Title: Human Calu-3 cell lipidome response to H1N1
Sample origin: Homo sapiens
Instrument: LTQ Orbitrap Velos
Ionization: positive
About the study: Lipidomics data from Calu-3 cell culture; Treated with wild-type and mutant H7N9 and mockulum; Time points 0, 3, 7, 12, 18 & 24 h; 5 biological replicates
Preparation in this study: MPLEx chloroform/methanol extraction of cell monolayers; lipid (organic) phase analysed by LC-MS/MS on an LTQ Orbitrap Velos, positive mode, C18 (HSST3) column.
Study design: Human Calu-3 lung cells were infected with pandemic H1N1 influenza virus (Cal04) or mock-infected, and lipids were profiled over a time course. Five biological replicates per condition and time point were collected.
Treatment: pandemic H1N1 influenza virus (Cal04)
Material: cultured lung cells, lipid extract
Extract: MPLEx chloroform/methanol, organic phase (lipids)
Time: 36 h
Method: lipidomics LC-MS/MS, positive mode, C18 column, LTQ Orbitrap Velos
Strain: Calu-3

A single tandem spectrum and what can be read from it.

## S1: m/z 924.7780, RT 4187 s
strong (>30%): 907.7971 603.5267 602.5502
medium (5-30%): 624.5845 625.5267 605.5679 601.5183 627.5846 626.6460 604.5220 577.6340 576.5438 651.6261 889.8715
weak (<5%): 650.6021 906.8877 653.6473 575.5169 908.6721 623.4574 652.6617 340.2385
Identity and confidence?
Best ion formula, uncertain: C55H107NO7P+.
